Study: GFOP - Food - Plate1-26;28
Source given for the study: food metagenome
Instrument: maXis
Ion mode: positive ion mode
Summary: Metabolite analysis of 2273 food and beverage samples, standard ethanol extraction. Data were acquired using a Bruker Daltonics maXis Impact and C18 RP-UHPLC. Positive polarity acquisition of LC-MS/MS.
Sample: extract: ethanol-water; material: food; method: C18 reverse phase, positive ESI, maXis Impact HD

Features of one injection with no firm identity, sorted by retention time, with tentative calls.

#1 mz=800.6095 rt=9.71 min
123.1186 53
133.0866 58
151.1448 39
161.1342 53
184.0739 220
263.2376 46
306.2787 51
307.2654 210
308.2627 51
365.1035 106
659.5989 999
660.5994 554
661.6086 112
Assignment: Ion formula probably C45H85NO8P+. The selected precursor is its M+2 isotope peak.

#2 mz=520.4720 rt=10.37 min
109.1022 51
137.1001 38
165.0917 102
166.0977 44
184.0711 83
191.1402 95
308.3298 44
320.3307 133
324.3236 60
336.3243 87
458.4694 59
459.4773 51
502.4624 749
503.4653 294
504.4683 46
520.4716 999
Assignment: C33H62NO3+; most likely C33H61NO3 as [M+H]+. No structure assigned.
Peak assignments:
  520.4716 precursor
  502.4624 C33H60NO2+
  320.3307 C22H42N+
  165.0917 C10H13O2+
  109.1022 C8H13+

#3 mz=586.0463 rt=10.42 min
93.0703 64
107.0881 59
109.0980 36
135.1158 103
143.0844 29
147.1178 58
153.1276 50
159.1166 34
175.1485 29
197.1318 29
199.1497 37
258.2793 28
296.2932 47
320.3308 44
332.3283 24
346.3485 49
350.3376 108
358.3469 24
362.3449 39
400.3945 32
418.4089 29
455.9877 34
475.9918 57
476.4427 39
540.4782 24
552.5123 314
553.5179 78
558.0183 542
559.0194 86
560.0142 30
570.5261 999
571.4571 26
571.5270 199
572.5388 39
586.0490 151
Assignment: Fragments with one fitting formula: 153.1276 C10H17O+, 93.0703 C7H9+. No formula scored well. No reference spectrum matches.

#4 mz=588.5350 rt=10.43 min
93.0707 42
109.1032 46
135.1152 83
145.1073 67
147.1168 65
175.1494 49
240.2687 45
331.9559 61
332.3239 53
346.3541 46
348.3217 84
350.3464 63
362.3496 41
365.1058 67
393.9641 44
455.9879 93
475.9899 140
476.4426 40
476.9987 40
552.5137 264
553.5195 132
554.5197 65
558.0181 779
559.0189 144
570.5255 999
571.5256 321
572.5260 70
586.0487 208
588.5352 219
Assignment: C38H70NO3+; most likely C38H69NO3 as [M+H]+. No structure assigned.

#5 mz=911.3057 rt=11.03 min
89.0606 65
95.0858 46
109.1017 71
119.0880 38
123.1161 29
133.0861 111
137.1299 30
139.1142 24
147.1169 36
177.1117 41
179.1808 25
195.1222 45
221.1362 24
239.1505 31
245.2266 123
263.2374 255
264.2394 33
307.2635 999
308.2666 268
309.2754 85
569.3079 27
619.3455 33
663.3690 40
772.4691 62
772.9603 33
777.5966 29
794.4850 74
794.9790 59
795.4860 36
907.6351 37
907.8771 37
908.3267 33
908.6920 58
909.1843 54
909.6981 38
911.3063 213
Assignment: Fragments with one fitting formula: 133.0861 C6H13O3+, 109.1017 C8H13+. No formula scored well. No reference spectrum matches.

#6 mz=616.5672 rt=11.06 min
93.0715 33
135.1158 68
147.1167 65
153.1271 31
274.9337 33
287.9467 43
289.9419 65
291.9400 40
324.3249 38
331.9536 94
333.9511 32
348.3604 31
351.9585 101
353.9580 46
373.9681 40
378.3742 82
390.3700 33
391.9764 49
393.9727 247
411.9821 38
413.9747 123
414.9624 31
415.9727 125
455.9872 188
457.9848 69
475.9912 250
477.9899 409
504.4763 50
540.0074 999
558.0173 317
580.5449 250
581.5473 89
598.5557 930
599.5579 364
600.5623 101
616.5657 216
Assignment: Ion formula probably C40H74NO3+. Much of the strong signal is not assigned to this ion.

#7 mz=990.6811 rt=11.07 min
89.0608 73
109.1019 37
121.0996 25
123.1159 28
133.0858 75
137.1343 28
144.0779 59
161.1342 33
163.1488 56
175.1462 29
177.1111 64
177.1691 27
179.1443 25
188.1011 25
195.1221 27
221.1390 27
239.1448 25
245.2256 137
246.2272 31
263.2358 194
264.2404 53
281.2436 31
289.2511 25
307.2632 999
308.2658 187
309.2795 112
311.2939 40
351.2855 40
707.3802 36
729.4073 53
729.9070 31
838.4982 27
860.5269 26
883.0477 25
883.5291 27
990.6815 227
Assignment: Fragments with one fitting formula: 163.1488 C12H19+, 133.0858 C6H13O3+. No formula scored well. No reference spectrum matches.

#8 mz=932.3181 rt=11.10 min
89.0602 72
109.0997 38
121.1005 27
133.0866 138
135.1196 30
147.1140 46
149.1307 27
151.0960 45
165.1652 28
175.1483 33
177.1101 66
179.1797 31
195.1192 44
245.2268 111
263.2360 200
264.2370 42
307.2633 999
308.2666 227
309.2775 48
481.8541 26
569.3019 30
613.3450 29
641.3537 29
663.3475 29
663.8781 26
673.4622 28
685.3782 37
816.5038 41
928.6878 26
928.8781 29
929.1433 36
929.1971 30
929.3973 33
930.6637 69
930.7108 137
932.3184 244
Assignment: Fragments with one fitting formula: 133.0866 C6H13O3+, 89.0602 C4H9O2+. No formula scored well. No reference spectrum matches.

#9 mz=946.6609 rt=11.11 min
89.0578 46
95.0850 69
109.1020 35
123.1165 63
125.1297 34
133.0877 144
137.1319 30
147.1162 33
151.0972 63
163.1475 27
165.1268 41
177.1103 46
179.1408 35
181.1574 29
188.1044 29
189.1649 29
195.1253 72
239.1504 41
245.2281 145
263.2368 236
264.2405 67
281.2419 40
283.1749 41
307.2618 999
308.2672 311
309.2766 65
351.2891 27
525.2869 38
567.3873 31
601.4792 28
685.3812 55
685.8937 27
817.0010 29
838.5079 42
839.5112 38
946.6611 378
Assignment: Fragments with one fitting formula: 123.1165 C9H15+, 95.0850 C7H11+. No formula scored well. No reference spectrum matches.

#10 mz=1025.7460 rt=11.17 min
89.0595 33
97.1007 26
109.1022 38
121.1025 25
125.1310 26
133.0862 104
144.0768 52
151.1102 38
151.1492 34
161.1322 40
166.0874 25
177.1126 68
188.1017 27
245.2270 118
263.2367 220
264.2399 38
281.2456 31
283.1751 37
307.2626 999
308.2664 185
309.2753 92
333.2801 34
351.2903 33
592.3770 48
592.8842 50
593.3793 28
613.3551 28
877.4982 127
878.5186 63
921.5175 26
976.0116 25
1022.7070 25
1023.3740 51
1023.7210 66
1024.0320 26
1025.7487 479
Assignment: Fragments with one fitting formula: 144.0768 C5H10N3O2+, 133.0862 C6H13O3+. No formula scored well. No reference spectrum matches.

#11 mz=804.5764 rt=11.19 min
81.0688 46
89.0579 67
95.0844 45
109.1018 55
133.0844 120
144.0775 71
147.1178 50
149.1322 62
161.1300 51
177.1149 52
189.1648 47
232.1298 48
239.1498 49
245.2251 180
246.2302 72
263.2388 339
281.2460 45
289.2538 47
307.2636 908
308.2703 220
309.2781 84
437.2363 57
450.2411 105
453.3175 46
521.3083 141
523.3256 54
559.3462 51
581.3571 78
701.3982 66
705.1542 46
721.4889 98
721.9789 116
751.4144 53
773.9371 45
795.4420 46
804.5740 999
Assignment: Fragments with one fitting formula: 149.1322 C11H17+, 109.1018 C8H13+. No formula scored well. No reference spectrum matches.

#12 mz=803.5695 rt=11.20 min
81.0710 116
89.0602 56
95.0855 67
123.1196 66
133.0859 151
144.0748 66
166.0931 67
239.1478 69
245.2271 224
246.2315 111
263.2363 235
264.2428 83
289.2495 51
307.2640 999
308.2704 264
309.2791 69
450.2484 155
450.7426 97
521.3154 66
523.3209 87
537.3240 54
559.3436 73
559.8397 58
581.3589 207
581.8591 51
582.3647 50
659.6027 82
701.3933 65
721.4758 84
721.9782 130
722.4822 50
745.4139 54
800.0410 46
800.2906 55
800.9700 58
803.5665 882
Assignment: Fragments with one fitting formula: 133.0859 C6H13O3+, 95.0855 C7H11+, 89.0602 C4H9O2+. Commonly read as 133.0859 (polyethylene glycol unit), though other structures fit. No formula scored well. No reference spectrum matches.

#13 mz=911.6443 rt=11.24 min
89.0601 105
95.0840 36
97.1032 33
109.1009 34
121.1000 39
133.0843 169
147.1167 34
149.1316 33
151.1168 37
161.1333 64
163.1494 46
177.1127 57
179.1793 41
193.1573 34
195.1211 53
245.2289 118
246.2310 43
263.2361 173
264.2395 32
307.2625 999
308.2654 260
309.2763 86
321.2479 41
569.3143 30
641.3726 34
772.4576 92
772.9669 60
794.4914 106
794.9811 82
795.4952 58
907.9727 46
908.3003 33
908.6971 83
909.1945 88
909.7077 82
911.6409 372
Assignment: Fragments with one fitting formula: 161.1333 C12H17+, 89.0601 C4H9O2+. No formula scored well. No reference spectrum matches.

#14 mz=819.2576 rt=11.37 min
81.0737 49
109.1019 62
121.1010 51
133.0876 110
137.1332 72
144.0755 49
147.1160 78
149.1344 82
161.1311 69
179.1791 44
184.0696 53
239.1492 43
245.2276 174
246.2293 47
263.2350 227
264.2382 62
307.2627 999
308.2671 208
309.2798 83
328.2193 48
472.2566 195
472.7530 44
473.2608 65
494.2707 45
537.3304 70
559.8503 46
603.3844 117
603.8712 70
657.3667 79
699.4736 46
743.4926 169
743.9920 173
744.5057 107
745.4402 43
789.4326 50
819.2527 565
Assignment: Fragments with one fitting formula: 137.1332 C10H17+, 121.1010 C9H13+, 109.1019 C8H13+. No formula scored well. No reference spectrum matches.

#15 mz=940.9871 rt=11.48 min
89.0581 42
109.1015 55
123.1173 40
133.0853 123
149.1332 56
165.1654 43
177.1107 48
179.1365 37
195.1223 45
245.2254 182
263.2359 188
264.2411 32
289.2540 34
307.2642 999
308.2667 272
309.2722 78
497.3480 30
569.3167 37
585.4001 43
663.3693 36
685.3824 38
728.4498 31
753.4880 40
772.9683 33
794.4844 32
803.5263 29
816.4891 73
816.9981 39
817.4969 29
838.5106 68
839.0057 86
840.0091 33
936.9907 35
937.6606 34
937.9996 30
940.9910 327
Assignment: Fragments with one fitting formula: 149.1332 C11H17+, 109.1015 C8H13+. No formula scored well. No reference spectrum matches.

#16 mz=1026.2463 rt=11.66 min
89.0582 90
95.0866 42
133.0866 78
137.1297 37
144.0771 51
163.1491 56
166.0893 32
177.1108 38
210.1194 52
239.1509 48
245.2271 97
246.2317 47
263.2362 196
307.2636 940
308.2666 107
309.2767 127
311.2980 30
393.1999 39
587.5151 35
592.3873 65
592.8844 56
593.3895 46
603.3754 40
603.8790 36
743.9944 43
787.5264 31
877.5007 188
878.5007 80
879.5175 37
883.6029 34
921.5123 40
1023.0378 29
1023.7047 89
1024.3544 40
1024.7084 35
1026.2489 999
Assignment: Fragments with one fitting formula: 144.0771 C5H10N3O2+, 133.0866 C6H13O3+. No formula scored well. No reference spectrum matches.
